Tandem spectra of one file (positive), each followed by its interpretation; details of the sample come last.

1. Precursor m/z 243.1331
above 25% of base peak: 84.045 [C4H6NO+],84.080 [C5H10N+],86.096 [C5H12N+],102.091 [C5H12NO+],110.071,120.080 [C8H10N+],123.116 [C9H15+],129.101 [C6H13N2O+],130.064 [C9H8N+],197.127 [C10H17N2O2+ loss of CH2O2]
5-25%: 77.039 [C6H5+],81.071 [C6H9+],91.057,94.064 [C6H8N+],95.057,95.090,96.081 [C6H10N+],103.053 [C8H7+],113.070 [C5H9N2O+],124.075 [C7H10NO+],129.065 [C5H9N2O2+],131.067,136.088,138.971,154.071,156.078,169.127,170.117 [C9H16NO2+ loss of C2H3NO2],171.064 [C8H11O4+ loss of C3H8N2],178.135,198.134,200.106,209.095,227.110,228.103,241.180
Interpretation: Tentative composition C11H19N2O4+. Elutes at 2.0 min.

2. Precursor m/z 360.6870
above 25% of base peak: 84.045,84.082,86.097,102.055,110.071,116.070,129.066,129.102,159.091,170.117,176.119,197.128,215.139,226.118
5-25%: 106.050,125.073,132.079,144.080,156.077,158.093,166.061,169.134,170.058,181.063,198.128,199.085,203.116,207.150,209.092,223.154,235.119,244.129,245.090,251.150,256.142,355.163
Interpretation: Small ions: 116.070 C5H10NO2+, 102.055 C4H8NO2+, 86.097 C5H12N+, 84.082 C5H10N+, 84.045 C4H6NO+. Possible markers: 86.097 (leucine or isoleucine immonium), 84.082 (lysine or pipecolate immonium), 84.045 (glutamate or glutamine fragment). Elutes at 2.0 min.

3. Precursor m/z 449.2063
above 25% of base peak: 104.053 [C4H10NS+],116.071 [C5H10NO2+],130.087 [C6H12NO2+],157.098 [C7H13N2O2+],175.108 [C7H15N2O3+],185.092 [C8H13N2O3+],203.103 [C8H15N2O4+],247.110 [C10H19N2O3S+]
5-25%: 84.081 [C5H10N+],112.076 [C6H10NO+],129.103 [C6H13N2O+],136.075 [C8H10NO+],139.088 [C7H11N2O+],141.066 [C6H9N2O2+],147.113 [C6H15N2O2+],159.079,167.082 [C8H11N2O2+],176.110,186.095,196.110,199.111 [C14H15O+],205.100,227.114,233.095,244.112,244.165 [C11H22N3O3+],255.113,261.124,272.108,286.165 [C14H24NO5+],300.169 [C17H22N3O2+],316.133,318.164,328.163,350.133,449.200
Interpretation: Tentatively CSCCC(NC(=O)C(NC(=O)C(N)C(C)O)C(C)O)C(=O)N1CCCC1C(=O)O or a related isomer (C18H32N4O7S, [M+H]+). Class: Carboxylic acids and derivatives. Elutes at 1.9 min.
Candidates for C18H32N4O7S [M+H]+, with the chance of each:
CSCCC(NC(=O)C(NC(=O)C(N)C(C)O)C(C)O)C(=O)N1CCCC1C(=O)O 58%
not listed 42%

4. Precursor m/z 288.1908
above 25% of base peak: 86.096 [C5H12N+],116.069 [C5H10NO2+],120.081 [C8H10N+],129.102 [C6H13N2O+],143.118 [C7H15N2O+]
5-25%: 84.044 [C4H6NO+],84.081 [C5H10N+],88.040 [C3H6NO2+],103.053 [C8H7+],110.072 [C5H8N3+],115.089,121.084,130.086 [C6H12NO2+],139.086 [C7H11N2O+],143.149,144.080 [C10H10N+],144.122,146.056 [C4H8N3O3+],155.115,156.074,157.057,157.101 [C12H13+],158.059 [C10H8NO+],158.093 [C6H12N3O2+],167.084,167.117 [C9H15N2O+],179.081,185.091 [C8H13N2O3+],194.123,195.113 [C10H15N2O2+ loss of C3H11NO2],199.096 [C10H15O4+ loss of C3H11N3],216.094,217.133 [C13H17N2O+ loss of H9NO3],228.101,245.123,254.153 [C12H20N3O3+ loss of CH6O]
Interpretation: Tentative composition C13H26N3O4+. Elutes at 2.0 min.
Candidates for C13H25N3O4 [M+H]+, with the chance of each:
Gly-Ile-Val, CCC(C)C(NC(=O)CN)C(=O)NC(C(=O)O)C(C)C 20%
Gly-Leu-Val, CC(C)CC(NC(=O)CN)C(=O)NC(C(=O)O)C(C)C 9%
Ile-Gly-Val, CCC(C)C(N)C(=O)NCC(=O)NC(C(=O)O)C(C)C 4%
Gly-Val-Ile, CCC(C)C(NC(=O)C(NC(=O)CN)C(C)C)C(=O)O 3%
not listed 64%

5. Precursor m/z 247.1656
above 25% of base peak: 124.086 [C6H10N3+]
5-25%: 107.060 [C6H7N2+],125.088,148.086 [C8H10N3+ loss of C4H9N3],165.113 [C8H13N4+ loss of C4H6N2]
below 5%: 83.064,87.871,91.017,100.045,103.054,107.086,117.960,120.080,133.992,149.086,159.086,204.107,206.137,229.079,244.155
Interpretation: Tentative composition C12H19N6+. Elutes at 1.8 min.

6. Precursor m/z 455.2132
above 25% of base peak: 215.139 [C10H19N2O3+]
5-25%: 84.045 [C4H6NO+],116.069,129.103 [C6H13N2O+],167.081 [C8H11N2O2+],169.134 [C9H17N2O+],181.096 [C9H13N2O2+],183.148 [C10H19N2O+],195.076 [C9H11N2O3+],197.128 [C10H17N2O2+],211.153 [C10H19N4O+],213.086 [C9H13N2O4+],216.141,229.157,230.112 [C9H16N3O4+],245.114 [C10H17N2O5+]
below 5%: 84.080,86.096,102.056 [C4H8NO2+],110.071,121.040,129.064,183.116,185.162,187.107,197.161,199.117,200.178,203.100 [C8H15N2O4+],209.093 [C10H13N2O3+],241.081,261.121,284.158,292.128,313.259,323.244
Interpretation: C20H31N4O8+; most likely C20H30N4O8 as [M+H]+. No structure assigned. Elutes at 2.0 min.
Candidates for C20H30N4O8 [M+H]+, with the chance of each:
CC(C)C(NC(=O)C1CCCN1C(=O)C(CCC(=O)O)NC(=O)C1CCC(=O)N1)C(=O)O (in silico) 16%
not listed 84%

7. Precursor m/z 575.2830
above 25% of base peak: 120.081 [C8H10N+],217.134 [C13H17N2O+],226.119 [C10H16N3O3+],245.128 [C14H17N2O2+],331.161,428.215,575.283 [C27H39N6O8+ (precursor)]
5-25%: 115.086 [C5H11N2O+],121.085,126.055 [C6H8NO2+],129.101 [C6H13N2O+],173.130 [C8H17N2O2+],187.108 [C8H15N2O3+],195.113 [C10H15N2O2+],198.125 [C9H16N3O2+],201.125,215.140 [C10H19N2O3+],216.098 [C8H14N3O4+],217.083,218.137,227.120,229.154 [C11H21N2O3+],234.109 [C8H16N3O5+],244.130 [C10H18N3O4+],246.131,312.190,314.134,323.174,332.129,332.164,342.184,350.137,376.189,429.217,442.242,470.239 [C24H32N5O5+]
Interpretation: Likely NC(=O)CCC(NC(=O)C1CCCN1C(=O)C1CCCN1C(=O)C(N)Cc1ccccc1)C(=O)NC(CO)C(=O)O or a close isomer (C27H38N6O8, [M+H]+). Class: Polypeptides. Elutes at 1.9 min.
Candidates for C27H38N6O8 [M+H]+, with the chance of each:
NC(=O)CCC(NC(=O)C1CCCN1C(=O)C1CCCN1C(=O)C(N)Cc1ccccc1)C(=O)NC(CO)C(=O)O 75%
not listed 25%

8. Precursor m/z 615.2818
above 25% of base peak: 247.112,615.281 [C26H43N6O9S+ (precursor)]
5-25%: 129.103 [C6H13N2O+],134.044,150.059 [C5H12NO2S+],181.098 [C9H13N2O2+],195.114 [C10H15N2O2+],197.127,209.092 [C10H13N2O3+],212.102 [C9H14N3O3+],222.124 [C11H16N3O2+],229.155 [C11H21N2O3+],230.113 [C9H16N3O4+],240.096,240.135,241.083,248.114,249.106,258.108,286.142,339.200,351.166,368.156,369.144,369.176,386.169,466.228
below 5%: 101.071 [C4H9N2O+],110.072 [C5H8N3+],199.107 [C9H15N2O3+],215.139,323.172,337.185,340.155,358.144,370.177
Interpretation: C26H43N6O9S+; most likely C26H42N6O9S as [M+H]+. No structure assigned. Elutes at 1.9 min.
Candidates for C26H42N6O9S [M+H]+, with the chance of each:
CSCCC(NC(=O)C1CCCN1C(=O)C(CCC(=O)O)NC(=O)C(CCCCN)NC(=O)C1CCC(=O)N1)C(=O)O (in silico) 17%
not listed 83%

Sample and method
Source given for the study: environmental samples
Acquired on: maXis
Preparation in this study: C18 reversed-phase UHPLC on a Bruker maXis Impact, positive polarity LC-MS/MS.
Setting: cave
Material: bacterial isolate
Study: Cave Bacteria Metabolic Profiling
Keywords: Cave Bacteria
Accession: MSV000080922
